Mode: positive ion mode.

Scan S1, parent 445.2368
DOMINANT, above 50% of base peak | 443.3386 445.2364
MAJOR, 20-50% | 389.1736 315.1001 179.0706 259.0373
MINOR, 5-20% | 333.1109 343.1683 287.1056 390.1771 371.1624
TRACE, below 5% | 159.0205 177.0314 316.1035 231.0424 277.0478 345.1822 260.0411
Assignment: Ion formula probably C20H39NaO7P+. A better scan would help confirm this. (p = 0.85). RT 7.4 min.
Peak formulas, by exact mass: 445.2364 = C20H39NaO7P+ (precursor) | 389.1736 = C16H31NaO7P+ (loss of C4H8) | 371.1624 = C16H29NaO6P+ (loss of C4H10O) | 333.1109 = C12H23NaO7P+ | 315.1001 = C12H21NaO6P+ | 287.1056 = C11H21NaO5P+ | 259.0373 = C8H13NaO6P+ | 179.0706 = C10H11O3+

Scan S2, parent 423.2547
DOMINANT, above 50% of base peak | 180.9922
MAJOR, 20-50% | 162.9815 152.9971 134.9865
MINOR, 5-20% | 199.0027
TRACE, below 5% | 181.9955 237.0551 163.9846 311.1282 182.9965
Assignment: Ion formula probably C20H40O7P+. A better scan would help confirm this. Some main peaks are unassigned, so the spectrum may be mixed. RT 7.4 min.

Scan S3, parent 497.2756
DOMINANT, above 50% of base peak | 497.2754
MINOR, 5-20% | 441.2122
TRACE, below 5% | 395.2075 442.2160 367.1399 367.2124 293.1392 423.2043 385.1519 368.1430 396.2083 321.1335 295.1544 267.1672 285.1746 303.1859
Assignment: Likely formula C28H43O4P ([M+Na]+, ion C28H43NaO4P+). Class: Organic phosphoric acids and derivatives. Another ion of the same compound would help confirm this. (p = 0.82). RT 7.6 min.
Peak formulas, by exact mass: 497.2754 = C28H43NaO4P+ (precursor) | 441.2122 = C24H35NaO4P+ (loss of C4H8) | 423.2043 = C24H33NaO3P+ (loss of C4H10O) | 385.1519 = C20H27NaO4P+ | 367.1399 = C20H25NaO3P+

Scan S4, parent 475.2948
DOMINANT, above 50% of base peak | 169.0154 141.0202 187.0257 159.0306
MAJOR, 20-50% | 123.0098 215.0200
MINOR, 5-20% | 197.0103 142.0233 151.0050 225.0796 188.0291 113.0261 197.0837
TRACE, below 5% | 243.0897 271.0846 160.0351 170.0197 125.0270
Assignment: Ion formula probably C24H43O9+. A better scan would help confirm this. (p = 0.71). RT 7.6 min.
Peak formulas, by exact mass: 215.0200 = C8H7O7+ | 197.0103 = C8H5O6+ | 187.0257 = C7H7O6+ | 169.0154 = C7H5O5+ | 159.0306 = C6H7O5+ | 141.0202 = C6H5O4+

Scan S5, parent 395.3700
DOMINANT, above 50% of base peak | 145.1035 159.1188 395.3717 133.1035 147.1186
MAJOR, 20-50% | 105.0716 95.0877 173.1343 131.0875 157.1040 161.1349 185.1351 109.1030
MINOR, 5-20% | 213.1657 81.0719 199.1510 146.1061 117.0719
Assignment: Ion formula probably C29H47+. A better scan would help confirm this. RT 7.7 min.

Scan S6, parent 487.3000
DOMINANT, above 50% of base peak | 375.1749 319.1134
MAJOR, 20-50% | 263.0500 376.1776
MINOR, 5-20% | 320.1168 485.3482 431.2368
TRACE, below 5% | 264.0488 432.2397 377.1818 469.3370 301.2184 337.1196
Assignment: Tentatively CC(C)(C)c1cc2c(c(C(C)(C)C)c1)OP(=O)(O)Oc1c(cc(C(C)(C)C)cc1C(C)(C)C)C2 (C29H43O4P, [M+H]+). Class: Organic phosphoric acids and derivatives. (p = 0.58). RT 7.7 min.
Peak formulas, by exact mass: 431.2368 = C25H36O4P+ (loss of C4H8) | 375.1749 = C21H28O4P+ | 319.1134 = C17H20O4P+
Candidates for C29H43O4P [M+H]+, with the chance of each: 0.58 CC(C)(C)c1cc2c(c(C(C)(C)C)c1)OP(=O)(O)Oc1c(cc(C(C)(C)C)cc1C(C)(C)C)C2 | 0.42 something else

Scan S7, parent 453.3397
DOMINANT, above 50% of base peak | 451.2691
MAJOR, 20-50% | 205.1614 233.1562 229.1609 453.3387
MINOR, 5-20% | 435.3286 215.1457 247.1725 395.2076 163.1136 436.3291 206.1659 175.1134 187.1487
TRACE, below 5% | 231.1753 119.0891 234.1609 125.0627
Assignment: Composition C30H45O3+; not identified further. (p = 0.94). RT 7.8 min.
Peak formulas, by exact mass: 453.3387 = C30H45O3+ (precursor) | 435.3286 = C30H43O2+ (loss of H2O) | 247.1725 = C16H23O2+ | 233.1562 = C15H21O2+ | 229.1609 = C16H21O+ | 215.1457 = C15H19O+ | 205.1614 = C14H21O+ | 187.1487 = C14H19+ | 175.1134 = C12H15O+ | 163.1136 = C11H15O+

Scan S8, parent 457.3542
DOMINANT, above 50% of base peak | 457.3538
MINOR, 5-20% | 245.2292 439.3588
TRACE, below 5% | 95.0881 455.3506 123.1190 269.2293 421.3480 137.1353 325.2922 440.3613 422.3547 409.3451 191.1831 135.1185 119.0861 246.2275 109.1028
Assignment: By mass alone: 135.1185 C10H15+, 109.1028 C8H13+. RT 7.8 min.

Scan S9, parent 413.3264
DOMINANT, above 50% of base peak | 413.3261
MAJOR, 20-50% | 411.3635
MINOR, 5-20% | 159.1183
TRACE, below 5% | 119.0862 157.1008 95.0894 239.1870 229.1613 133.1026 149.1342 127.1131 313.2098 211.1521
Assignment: Ion formula probably C24H45O5+. RT 7.9 min.

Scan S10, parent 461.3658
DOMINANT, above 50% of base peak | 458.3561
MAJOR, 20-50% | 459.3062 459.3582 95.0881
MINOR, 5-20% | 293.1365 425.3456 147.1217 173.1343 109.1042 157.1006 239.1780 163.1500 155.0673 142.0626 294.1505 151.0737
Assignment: Ion formula probably C29H49O4+. A better scan would help confirm this. RT 7.9 min.

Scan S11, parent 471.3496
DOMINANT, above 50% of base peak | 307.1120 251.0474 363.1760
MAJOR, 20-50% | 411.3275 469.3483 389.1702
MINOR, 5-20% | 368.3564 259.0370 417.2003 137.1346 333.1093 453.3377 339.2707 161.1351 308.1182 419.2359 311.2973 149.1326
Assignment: Ion formula probably C30H47O4+. A better scan would help confirm this. RT 7.9 min.

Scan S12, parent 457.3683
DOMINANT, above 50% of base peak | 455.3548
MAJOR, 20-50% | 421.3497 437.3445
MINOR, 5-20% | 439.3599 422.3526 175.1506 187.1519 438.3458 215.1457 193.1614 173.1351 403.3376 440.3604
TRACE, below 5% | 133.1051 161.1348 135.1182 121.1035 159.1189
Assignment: Ion formula probably C30H49O3+. A better scan would help confirm this. RT 8.0 min.

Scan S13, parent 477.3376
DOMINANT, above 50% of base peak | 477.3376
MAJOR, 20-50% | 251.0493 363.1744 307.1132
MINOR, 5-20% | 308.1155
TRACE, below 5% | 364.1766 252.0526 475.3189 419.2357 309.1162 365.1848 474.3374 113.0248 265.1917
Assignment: Ion formula probably C30H46NaO3+. Another ion of the same compound would help confirm this. RT 8.0 min.

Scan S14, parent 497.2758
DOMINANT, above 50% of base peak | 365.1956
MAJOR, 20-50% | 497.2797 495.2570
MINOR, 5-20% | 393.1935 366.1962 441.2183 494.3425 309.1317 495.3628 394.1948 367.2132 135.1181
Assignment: Composition C28H43NaO4P+; not identified further. Another ion of the same compound would help confirm this. Some main peaks are unassigned, so the spectrum may be mixed. RT 8.0 min.

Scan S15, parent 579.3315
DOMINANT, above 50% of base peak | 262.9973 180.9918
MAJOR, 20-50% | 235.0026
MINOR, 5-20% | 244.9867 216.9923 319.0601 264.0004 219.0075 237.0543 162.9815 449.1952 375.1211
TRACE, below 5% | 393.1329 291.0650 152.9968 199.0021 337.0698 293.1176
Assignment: Ion formula probably C28H52O10P+. A better scan would help confirm this. RT 8.1 min.

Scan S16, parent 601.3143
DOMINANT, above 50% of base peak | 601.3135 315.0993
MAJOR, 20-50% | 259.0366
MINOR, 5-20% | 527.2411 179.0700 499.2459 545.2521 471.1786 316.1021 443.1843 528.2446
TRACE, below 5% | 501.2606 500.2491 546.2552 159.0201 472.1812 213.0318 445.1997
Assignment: Likely formula C28H51O10P ([M+Na]+, ion C28H51NaO10P+). A better scan would help confirm this. (p = 0.75). RT 8.2 min.
Peak formulas, by exact mass: 601.3135 = C28H51NaO10P+ (precursor) | 545.2521 = C24H43NaO10P+ (loss of C4H8) | 527.2411 = C24H41NaO9P+ (loss of C4H10O) | 471.1786 = C20H33NaO9P+

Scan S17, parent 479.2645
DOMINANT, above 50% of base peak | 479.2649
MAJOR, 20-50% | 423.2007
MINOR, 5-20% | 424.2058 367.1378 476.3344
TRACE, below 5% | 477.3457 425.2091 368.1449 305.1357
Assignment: Likely formula C24H40O8 ([M+Na]+, ion C24H40NaO8+). A better scan would help confirm this. (p = 0.71). RT 8.2 min.
Peak formulas, by exact mass: 479.2649 = C24H40NaO8+ (precursor) | 423.2007 = C20H32NaO8+ (loss of C4H8) | 367.1378 = C16H24NaO8+ | 305.1357 = C15H22NaO5+
Candidates for C24H40O8 [M+Na]+, with the chance of each: 0.30 CC(C)(C)OC(=O)CCOCCOCCOCCOCCOCCOCc1ccccc1 | 0.70 something else

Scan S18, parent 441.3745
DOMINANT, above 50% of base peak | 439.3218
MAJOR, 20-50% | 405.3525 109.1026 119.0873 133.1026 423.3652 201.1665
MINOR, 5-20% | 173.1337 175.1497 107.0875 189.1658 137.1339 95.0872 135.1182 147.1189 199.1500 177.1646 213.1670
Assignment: Precursor loses H2O to 423.3652, 2 H2O to 405.3525. By mass alone: 137.1339 C10H17+, 135.1182 C10H15+, 109.1026 C8H13+, 107.0875 C8H11+, 95.0872 C7H11+. RT 8.3 min.

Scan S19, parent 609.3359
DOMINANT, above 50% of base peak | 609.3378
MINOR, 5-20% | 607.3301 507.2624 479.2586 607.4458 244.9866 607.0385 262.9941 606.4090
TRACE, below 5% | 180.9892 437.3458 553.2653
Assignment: Likely siloxane background ion. A better scan would help confirm this. (p = 0.84). RT 8.6 min.

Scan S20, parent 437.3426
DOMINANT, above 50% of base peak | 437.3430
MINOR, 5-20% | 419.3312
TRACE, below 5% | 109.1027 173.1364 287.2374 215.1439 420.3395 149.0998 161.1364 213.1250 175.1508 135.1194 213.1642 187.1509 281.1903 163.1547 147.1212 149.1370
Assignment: Ion formula probably C30H45O2+. RT 8.8 min.

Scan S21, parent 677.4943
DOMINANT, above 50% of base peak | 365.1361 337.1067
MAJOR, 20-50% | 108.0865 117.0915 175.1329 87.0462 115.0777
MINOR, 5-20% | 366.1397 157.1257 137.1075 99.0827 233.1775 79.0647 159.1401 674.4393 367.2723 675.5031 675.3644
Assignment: Ion formula probably C40H69O8+. Another ion of the same compound would help confirm this. RT 8.9 min.

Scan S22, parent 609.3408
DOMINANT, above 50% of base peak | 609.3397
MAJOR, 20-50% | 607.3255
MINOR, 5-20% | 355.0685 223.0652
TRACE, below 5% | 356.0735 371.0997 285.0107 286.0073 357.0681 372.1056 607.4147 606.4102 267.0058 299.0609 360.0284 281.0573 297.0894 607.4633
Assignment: Likely siloxane background ion. (p = 0.95). RT 9.0 min.

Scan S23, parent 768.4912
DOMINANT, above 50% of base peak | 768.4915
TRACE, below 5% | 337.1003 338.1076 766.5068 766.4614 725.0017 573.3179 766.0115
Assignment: Ion formula probably C41H70NO12+. RT 9.0 min.

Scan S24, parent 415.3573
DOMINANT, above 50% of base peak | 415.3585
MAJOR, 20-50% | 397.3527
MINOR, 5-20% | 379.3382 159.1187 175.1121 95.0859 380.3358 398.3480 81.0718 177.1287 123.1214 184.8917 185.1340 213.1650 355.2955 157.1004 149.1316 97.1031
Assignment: Likely formula C28H46O2 ([M+H]+, ion C28H47O2+). Class: Steroids and steroid derivatives. (p = 0.79). RT 9.1 min.
Peak formulas, by exact mass: 415.3585 = C28H47O2+ (precursor) | 379.3382 = C28H43+ (loss of 2 H2O) | 213.1650 = C16H21+ | 185.1340 = C14H17+ | 177.1287 = C12H17O+ | 175.1121 = C12H15O+ | 159.1187 = C12H15+ | 157.1004 = C12H13+ | 149.1316 = C11H17+ | 97.1031 = C7H13+ | 95.0859 = C7H11+ | 81.0718 = C6H9+
Candidates for C28H46O2 [M+H]+, with the chance of each: 0.07 CC(C)=C(C)CCC(C)C1C(O)CC2C3CC=C4CC(O)CCC4(C)C3CCC21C | 0.06 CC(C)C(C)C(O)CC(C)C1CCC2C3=CC=C4CC(O)CCC4(C)C3CCC21C | 0.06 C=C(CCC(C)C1CCC2C3=C(CCC21C)C1(C)CCC(O)CC1C(O)C3)C(C)C | 0.03 C=C(C)C(C)(O)CCC(C)C1CCC2C3CC=C4CC(O)CCC4(C)C3CCC12C | 0.78 something else

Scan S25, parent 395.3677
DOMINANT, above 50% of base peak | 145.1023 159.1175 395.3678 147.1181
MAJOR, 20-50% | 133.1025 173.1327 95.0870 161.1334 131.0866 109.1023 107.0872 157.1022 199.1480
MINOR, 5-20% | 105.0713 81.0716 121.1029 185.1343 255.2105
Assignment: Ion formula probably C29H47+. Class: Steroids and steroid derivatives. (p = 0.88). RT 9.2 min.
Peak formulas, by exact mass: 395.3678 = C29H47+ (precursor) | 255.2105 = C19H27+ | 199.1480 = C15H19+ | 185.1343 = C14H17+ | 173.1327 = C13H17+ | 161.1334 = C12H17+ | 159.1175 = C12H15+ | 157.1022 = C12H13+ | 147.1181 = C11H15+ | 145.1023 = C11H13+ | 133.1025 = C10H13+ | 131.0866 = C10H11+ | 121.1029 = C9H13+ | 109.1023 = C8H13+ | 107.0872 = C8H11+ | 105.0713 = C8H9+ | 95.0870 = C7H11+ | 81.0716 = C6H9+
Candidates, with the chance of each: 0.19 Ikshusterol, CCC(CCC(C)C1CCC2C3C(O)C=C4CC(O)CCC4(C)C3CCC12C)C(C)C as [M+H-2H2O]+ | 0.04 Stigmast-4-ene-3,6-diol, CCC(CCC(C)C1CCC2C3CC(O)C4=CC(O)CCC4(C)C3CCC12C)C(C)C as [M+H-2H2O]+ | 0.04 CCC(CCC(C)C1CCC2C3C=CC4=CC=CCC4(C)C3CCC12C)C(C)C as [M+H]+ | 0.73 something else

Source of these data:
Organism or sample type: Homo sapiens
Acquired on: maXis
Preparation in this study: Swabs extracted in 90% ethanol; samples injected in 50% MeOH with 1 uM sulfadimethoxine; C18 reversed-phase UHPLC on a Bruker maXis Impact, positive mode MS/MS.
Treatment: before probiotic supplement
Method: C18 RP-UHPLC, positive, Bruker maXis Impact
Clinical group: pregnant
Material: rectal swab
Data set: Seed - Probiotic Supplement During Pregnancy
MassIVE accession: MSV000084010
